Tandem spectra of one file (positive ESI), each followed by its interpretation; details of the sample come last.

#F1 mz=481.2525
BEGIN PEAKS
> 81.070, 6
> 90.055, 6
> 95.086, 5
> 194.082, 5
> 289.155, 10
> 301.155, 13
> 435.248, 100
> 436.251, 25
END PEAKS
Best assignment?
Precursor loses CH2O2 to 435.248. Formula candidates: C28H37N2O3S+ 0.64. The first would be C28H36N2O3S as [M+H]+. If C28H37N2O3S+: fragments: 435.248 C27H35N2OS+, 301.155 C17H21N2O3+, 289.155 C16H21N2O3+, 194.082 C10H12NO3+, 95.086 C7H11+, 90.055 C3H8NO2+, 81.070 C6H9+. Retention 284 s.

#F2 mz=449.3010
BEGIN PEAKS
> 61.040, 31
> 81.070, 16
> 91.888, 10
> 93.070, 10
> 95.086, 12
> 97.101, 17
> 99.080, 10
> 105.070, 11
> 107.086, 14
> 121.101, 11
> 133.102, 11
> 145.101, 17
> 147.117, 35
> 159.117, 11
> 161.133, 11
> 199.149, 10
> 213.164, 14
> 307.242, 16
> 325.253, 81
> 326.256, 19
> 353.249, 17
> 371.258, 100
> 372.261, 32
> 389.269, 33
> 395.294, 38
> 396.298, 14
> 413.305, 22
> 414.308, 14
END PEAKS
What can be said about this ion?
Low-mass fragments fit 161.133 C12H17+, 159.117 C12H15+, 147.117 C11H15+, 145.101 C11H13+, 133.102 C10H13+, 121.101 C9H13+, 107.086 C8H11+, 105.070 C8H9+, 99.080 C6H11O+, 97.101 C7H13+, 95.086 C7H11+, 93.070 C7H9+, 81.070 C6H9+. Retention 287 s.

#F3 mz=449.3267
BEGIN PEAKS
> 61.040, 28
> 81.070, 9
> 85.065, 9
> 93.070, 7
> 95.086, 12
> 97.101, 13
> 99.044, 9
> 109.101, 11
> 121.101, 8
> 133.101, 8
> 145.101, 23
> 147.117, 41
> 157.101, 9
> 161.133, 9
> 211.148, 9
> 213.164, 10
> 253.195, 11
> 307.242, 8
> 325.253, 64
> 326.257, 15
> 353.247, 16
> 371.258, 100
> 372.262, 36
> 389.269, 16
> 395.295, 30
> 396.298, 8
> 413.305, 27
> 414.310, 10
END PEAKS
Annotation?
Tentative composition C27H45O5+. (p = 0.56). Retention 286 s.
Peak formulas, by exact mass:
- 81.070 = C6H9+
- 85.065 = C5H9O+
- 93.070 = C7H9+
- 95.086 = C7H11+
- 97.101 = C7H13+
- 99.044 = C5H7O2+
- 109.101 = C8H13+
- 121.101 = C9H13+
- 133.101 = C10H13+
- 145.101 = C11H13+
- 147.117 = C11H15+
- 157.101 = C12H13+
- 161.133 = C12H17+
- 211.148 = C16H19+
- 213.164 = C16H21+
- 353.247 = C24H33O2+
- 371.258 = C24H35O3+
- 389.269 = C24H37O4+
- 395.295 = C27H39O2+
- 413.305 = C27H41O3+

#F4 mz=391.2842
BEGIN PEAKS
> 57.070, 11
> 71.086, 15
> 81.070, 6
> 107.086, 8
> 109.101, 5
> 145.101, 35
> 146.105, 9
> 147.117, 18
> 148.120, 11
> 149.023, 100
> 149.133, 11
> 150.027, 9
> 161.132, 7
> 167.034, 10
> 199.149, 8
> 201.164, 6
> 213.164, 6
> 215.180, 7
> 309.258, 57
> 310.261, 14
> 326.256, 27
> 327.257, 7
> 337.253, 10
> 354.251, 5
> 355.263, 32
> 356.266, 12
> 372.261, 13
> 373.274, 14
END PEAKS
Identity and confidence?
Likely 12-Ketolithocholic acid, CC(CCC(=O)O)C1CCC2C3CCC4CC(O)CCC4(C)C3CC(=O)C12C or a close isomer (C24H38O4, [M+H]+). Likely class: Steroids and steroid derivatives. (p = 0.74). Retention 286 s.
Peak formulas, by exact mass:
- 57.070 = C4H9+
- 71.086 = C5H11+
- 81.070 = C6H9+
- 107.086 = C8H11+
- 109.101 = C8H13+
- 145.101 = C11H13+
- 147.117 = C11H15+
- 149.023 = C8H5O3+
- 149.133 = C11H17+
- 161.132 = C12H17+
- 167.034 = C8H7O4+
- 199.149 = C15H19+
- 201.164 = C15H21+
- 213.164 = C16H21+
- 215.180 = C16H23+
- 309.258 = C23H33+
- 337.253 = C24H33O+
- 355.263 = C24H35O2+
- 373.274 = C24H37O3+
Structure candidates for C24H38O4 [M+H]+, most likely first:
- 12-Ketolithocholic acid, CC(CCC(=O)O)C1CCC2C3CCC4CC(O)CCC4(C)C3CC(=O)C12C 0.28
- 3beta-Hydroxy-11-oxo-5beta-cholan-24-oic Acid, CC(CCC(=O)O)C1CCC2C3CCC4CC(O)CCC4(C)C3C(=O)CC12C 0.12
- 3alpha,7beta-Dihydroxy-5beta-chol-22-en-24-oic Acid, CC(C=CC(=O)O)C1CCC2C3C(O)CC4CC(O)CCC4(C)C3CCC12C 0.06
- 7beta-Hydroxy-12-oxo-5beta-cholan-24-oic Acid, CC(CCC(=O)O)C1CCC2C3C(O)CC4CCCCC4(C)C3CC(=O)C12C 0.05
- other 0.49

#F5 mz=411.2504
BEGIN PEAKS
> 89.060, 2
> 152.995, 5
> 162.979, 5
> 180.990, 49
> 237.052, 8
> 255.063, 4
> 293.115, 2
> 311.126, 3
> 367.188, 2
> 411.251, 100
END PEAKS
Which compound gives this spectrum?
Likely formula C24H36O4 ([M+Na]+, ion C24H36NaO4+). Likely class: Steroids and steroid derivatives. This ion alone may not settle the call. (p = 0.82). Retention 287 s.
Peak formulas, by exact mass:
- 255.063 = C13H12NaO4+
- 311.126 = C17H20NaO4+
- 367.188 = C21H28NaO4+
- 411.251 = C24H36NaO4+ (precursor)

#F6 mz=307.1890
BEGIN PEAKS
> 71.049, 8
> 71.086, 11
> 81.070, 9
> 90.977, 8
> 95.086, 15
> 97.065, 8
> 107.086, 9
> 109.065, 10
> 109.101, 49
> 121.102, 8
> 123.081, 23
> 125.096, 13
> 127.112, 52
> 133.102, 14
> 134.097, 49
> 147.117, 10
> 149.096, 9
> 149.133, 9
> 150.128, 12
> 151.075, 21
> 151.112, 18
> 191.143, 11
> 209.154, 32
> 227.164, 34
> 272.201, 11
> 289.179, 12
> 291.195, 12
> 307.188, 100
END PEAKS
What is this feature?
Precursor loses H2O to 289.179. Low-mass fragments fit 151.112 C10H15O+, 150.128 C10H16N+, 149.133 C11H17+, 149.096 C10H13O+, 147.117 C11H15+, 134.097 C9H12N+, 133.102 C10H13+, 127.112 C8H15O+, 125.096 C8H13O+, 123.081 C8H11O+, 121.102 C9H13+, 109.101 C8H13+, 109.065 C7H9O+, 107.086 C8H11+, 97.065 C6H9O+, 95.086 C7H11+, 81.070 C6H9+, 71.086 C5H11+, 71.049 C4H7O+. Retention 278 s.

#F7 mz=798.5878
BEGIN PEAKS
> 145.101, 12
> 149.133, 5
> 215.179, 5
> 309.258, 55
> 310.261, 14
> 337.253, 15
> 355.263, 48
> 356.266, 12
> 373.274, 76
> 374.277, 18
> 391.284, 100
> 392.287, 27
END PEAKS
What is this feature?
Likely 12-Ketolithocholic acid, CC(CCC(=O)O)C1CCC2C3CCC4CC(O)CCC4(C)C3CC(=O)C12C or a close isomer (C24H38O4, [2M+NH4]+). Likely class: Steroids and steroid derivatives. This ion alone may not settle the call. (p = 0.78). Retention 281 s.
Peak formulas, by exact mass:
- 145.101 = C11H13+
- 149.133 = C11H17+
- 215.179 = C16H23+
- 309.258 = C23H33+
- 337.253 = C24H33O+
- 355.263 = C24H35O2+
- 373.274 = C24H37O3+
- 391.284 = C24H39O4+

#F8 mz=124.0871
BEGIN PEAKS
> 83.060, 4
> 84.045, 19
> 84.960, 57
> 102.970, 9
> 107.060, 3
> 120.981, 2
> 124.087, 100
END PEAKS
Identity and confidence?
Tentative composition C6H10N3+. This spectrum alone may not be enough to confirm it. Retention 285 s.

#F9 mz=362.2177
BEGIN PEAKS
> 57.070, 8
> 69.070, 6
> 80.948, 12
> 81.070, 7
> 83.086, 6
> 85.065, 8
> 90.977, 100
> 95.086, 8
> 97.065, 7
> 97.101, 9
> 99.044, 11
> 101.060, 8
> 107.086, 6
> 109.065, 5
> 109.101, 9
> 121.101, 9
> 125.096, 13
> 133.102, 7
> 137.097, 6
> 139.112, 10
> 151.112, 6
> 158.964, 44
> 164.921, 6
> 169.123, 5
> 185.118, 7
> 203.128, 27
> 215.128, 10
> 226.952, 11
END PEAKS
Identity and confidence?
Tentative composition C17H32NO7+. This scan alone may not settle the call. Much of the strong signal is not assigned to this ion. Retention 293 s.

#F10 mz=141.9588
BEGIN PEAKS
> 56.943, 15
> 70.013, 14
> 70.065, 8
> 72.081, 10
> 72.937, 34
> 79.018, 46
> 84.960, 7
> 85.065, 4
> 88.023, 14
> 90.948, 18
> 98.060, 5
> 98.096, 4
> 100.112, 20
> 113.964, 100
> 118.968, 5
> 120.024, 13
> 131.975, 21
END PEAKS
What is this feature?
Reads as iron adduct ion (FeC3H4NO2+). (p = 0.97). Retention 290 s.

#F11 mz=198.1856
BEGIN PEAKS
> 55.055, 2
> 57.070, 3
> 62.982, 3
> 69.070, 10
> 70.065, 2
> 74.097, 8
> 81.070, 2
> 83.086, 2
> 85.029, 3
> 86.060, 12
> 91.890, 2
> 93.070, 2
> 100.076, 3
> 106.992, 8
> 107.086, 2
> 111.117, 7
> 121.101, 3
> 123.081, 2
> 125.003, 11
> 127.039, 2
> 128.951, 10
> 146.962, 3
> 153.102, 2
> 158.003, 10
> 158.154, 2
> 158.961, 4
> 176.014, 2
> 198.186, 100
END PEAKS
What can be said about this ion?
The ion is C12H24NO+. This scan alone may not settle the call. Retention 289 s.

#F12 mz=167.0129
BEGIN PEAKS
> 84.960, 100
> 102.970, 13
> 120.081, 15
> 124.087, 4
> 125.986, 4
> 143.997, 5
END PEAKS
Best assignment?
Reads as calcium adduct ion (CaC5H7N2O2+). (p = 0.86). Retention 291 s.

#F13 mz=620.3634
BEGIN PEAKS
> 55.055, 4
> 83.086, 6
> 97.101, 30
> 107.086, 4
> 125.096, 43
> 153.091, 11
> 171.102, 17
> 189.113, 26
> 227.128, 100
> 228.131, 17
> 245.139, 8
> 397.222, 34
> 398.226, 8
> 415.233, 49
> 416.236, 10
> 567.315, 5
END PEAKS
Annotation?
Tentative composition C30H54NO12+. Retention 288 s.
Peak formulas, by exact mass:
- 55.055 = C4H7+
- 83.086 = C6H11+
- 97.101 = C7H13+
- 107.086 = C8H11+
- 125.096 = C8H13O+
- 153.091 = C9H13O2+
- 171.102 = C9H15O3+
- 189.113 = C9H17O4+
- 227.128 = C12H19O4+
- 245.139 = C12H21O5+
- 397.222 = C21H33O7+
- 415.233 = C21H35O8+

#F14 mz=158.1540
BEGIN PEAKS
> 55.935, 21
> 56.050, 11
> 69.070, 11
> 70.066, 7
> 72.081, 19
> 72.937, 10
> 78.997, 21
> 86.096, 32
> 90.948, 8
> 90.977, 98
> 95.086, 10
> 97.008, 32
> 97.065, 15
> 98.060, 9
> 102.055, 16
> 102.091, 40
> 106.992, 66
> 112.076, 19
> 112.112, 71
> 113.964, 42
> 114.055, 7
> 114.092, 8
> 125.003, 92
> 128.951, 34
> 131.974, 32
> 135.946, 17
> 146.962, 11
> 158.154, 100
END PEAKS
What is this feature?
Tentative composition C9H20NO+. Much of the strong signal is not assigned to this ion. Retention 294 s.

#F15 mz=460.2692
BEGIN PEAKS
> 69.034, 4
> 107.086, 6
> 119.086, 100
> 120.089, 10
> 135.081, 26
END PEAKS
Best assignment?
The ion is C26H38NO6+. This scan alone may not settle the call. (p = 0.95). Retention 289 s.
Peak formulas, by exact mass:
- 69.034 = C4H5O+
- 107.086 = C8H11+
- 119.086 = C9H11+
- 135.081 = C9H11O+

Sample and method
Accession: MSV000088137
